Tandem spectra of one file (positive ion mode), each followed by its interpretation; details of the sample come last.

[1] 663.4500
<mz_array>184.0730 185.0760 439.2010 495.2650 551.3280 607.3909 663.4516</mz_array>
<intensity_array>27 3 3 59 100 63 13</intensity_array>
<ion>"" "" "" "C30H40O4P+" "C34H48O4P+" "C38H56O4P+ (loss of C4H8)" "C42H64O4P+ precursor"</ion>
Result: Likely Tris(2,4-di-tert-butylphenyl)phosphate, CC(C)(C)c1ccc(OP(=O)(Oc2ccc(C(C)(C)C)cc2C(C)(C)C)Oc2ccc(C(C)(C)C)cc2C(C)(C)C)c(C(C)(C)C)c1 (C42H63O4P, [M+H]+). Likely class: Organic phosphoric acids and derivatives. Confidence 0.78. Eluted at 2866 s.
Possible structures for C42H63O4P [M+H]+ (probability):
- Tris(2,4-di-tert-butylphenyl)phosphate, CC(C)(C)c1ccc(OP(=O)(Oc2ccc(C(C)(C)C)cc2C(C)(C)C)Oc2ccc(C(C)(C)C)cc2C(C)(C)C)c(C(C)(C)C)c1: 0.78
- tris(3,5-ditert-butylphenyl) phosphate, CC(C)(C)c1cc(OP(=O)(Oc2cc(C(C)(C)C)cc(C(C)(C)C)c2)Oc2cc(C(C)(C)C)cc(C(C)(C)C)c2)cc(C(C)(C)C)c1: 0.04
- something else: 0.18

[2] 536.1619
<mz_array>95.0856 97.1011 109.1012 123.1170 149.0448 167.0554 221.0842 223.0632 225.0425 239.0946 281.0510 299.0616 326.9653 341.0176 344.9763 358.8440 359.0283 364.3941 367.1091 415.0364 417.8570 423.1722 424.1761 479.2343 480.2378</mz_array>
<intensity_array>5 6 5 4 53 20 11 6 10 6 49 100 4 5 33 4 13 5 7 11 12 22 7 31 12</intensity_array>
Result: Small ions: 97.1011 C7H13+, 95.0856 C7H11+. Eluted at 2871 s.

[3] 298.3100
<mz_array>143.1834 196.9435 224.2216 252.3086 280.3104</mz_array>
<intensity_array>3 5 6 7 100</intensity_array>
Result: Ion formula C19H40NO+; adduct and structure open. Much of the strong signal is not assigned to this ion. Eluted at 2874 s.

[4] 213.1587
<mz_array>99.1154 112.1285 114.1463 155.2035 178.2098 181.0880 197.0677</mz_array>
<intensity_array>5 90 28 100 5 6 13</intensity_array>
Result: Ion formula probably C11H21N2O2+. Much of the strong signal is not assigned to this ion. Eluted at 2980 s.

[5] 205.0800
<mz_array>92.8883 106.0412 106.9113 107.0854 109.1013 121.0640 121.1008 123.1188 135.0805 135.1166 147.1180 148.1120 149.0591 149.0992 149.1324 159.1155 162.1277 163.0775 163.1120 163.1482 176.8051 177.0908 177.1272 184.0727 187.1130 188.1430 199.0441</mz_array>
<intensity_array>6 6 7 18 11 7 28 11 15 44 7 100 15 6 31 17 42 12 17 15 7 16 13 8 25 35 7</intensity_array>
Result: Unassigned. Eluted at 3042 s.

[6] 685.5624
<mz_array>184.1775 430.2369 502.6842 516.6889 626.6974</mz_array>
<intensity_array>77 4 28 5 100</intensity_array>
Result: Reads as inorganic or metal-containing ion. This scan alone may not settle the call. Confidence 0.78. Eluted at 3098 s.

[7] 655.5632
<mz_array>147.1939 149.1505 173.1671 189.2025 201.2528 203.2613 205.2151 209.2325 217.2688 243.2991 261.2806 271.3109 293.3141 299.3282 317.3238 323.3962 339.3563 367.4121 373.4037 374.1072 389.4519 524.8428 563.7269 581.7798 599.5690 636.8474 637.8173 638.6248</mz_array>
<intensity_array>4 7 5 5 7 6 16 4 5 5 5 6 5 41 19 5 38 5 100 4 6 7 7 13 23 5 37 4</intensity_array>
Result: Ion formula probably C43H75O4+. This scan alone may not settle the call. Eluted at 3183 s.

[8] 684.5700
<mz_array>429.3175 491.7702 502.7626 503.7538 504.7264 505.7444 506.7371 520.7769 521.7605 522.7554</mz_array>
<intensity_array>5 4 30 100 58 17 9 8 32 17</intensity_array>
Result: Reads as inorganic or metal-containing ion. Confidence 0.65. Eluted at 3206 s.

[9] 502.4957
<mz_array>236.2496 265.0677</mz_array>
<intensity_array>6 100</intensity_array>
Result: Ion formula probably C34H64NO+. Another ion of the same compound would help confirm this. Eluted at 3396 s.

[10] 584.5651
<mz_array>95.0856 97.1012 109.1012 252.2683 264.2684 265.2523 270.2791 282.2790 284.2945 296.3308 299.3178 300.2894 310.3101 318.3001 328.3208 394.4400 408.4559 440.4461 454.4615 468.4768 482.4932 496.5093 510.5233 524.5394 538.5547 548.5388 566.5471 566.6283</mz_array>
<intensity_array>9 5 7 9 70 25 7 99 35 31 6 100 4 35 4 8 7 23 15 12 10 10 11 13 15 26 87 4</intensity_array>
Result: Small ions: 109.1012 C8H13+, 97.1012 C7H13+, 95.0856 C7H11+. Eluted at 3477 s.

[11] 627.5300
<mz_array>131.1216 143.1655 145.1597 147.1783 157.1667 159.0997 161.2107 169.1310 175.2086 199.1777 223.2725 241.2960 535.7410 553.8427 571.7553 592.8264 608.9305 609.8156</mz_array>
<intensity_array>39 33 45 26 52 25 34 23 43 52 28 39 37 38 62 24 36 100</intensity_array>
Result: Ion formula C41H71O4+; adduct and structure open. This scan alone may not settle the call. Eluted at 3478 s.

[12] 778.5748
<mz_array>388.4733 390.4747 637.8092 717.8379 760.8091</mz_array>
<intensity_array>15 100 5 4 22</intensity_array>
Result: Ion formula C45H81NO7P+; adduct and structure open. This scan alone may not settle the call. Much of the strong signal is not assigned to this ion. Eluted at 3520 s.

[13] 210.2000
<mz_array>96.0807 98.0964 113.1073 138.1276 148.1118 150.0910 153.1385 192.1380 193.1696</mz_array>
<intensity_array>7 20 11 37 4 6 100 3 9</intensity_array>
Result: No confident match or formula. Eluted at 3559 s.

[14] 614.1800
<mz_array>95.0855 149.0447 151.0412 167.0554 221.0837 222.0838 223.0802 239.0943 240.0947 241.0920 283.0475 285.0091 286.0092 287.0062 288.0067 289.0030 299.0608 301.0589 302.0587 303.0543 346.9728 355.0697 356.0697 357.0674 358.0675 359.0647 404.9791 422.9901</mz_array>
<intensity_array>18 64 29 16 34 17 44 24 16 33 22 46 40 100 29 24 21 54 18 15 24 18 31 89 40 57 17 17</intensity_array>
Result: Small ions: 95.0855 C7H11+. Eluted at 3560 s.

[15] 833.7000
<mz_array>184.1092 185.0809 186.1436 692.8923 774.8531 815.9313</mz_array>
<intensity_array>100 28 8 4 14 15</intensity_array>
<ion>"" "C9H13O4+" "" "" "" ""</ion>
Result: Ion formula probably C55H93O5+. Eluted at 3595 s.

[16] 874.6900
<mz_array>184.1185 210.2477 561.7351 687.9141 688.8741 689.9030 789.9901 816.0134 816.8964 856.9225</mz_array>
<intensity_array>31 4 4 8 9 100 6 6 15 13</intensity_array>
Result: Ion formula probably C56H92NO6+. Much of the strong signal is not assigned to this ion. Eluted at 3626 s.

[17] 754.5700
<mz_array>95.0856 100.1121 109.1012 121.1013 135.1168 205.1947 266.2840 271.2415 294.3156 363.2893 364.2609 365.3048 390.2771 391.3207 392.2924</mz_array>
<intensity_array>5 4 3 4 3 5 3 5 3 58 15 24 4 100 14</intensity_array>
<ion>"C7H11+" "C6H14N+" "" "" "" "C15H25+" "" "C20H31+" "" "C23H39O3+" "C18H39NO4P+" "C23H41O3+" "" "C25H43O3+" ""</ion>
Result: Ion formula probably C43H81NO7P+. This scan alone may not settle the call. Confidence 0.70. Eluted at 3729 s.

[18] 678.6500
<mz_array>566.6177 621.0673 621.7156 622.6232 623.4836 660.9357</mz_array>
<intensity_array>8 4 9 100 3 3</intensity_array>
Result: Reads as inorganic or metal-containing ion. Confidence 0.65. Eluted at 3732 s.

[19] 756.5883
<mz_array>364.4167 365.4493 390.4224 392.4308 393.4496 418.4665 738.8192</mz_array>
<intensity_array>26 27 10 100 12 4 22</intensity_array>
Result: Ion formula C43H83NO7P+; adduct and structure open. This scan alone may not settle the call. Much of the strong signal is not assigned to this ion. Eluted at 3734 s.

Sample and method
Sample origin: Homo sapiens
Instrument: LTQ Orbitrap Velos
Study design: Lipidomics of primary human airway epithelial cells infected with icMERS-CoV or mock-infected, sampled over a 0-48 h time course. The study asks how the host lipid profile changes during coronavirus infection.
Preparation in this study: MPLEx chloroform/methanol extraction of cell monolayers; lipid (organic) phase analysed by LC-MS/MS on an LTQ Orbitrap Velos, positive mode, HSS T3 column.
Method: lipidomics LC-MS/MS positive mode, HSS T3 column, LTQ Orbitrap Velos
Time: 12 h
Material: primary human airway epithelial cells
Treatment: icMERS-CoV infection
Title: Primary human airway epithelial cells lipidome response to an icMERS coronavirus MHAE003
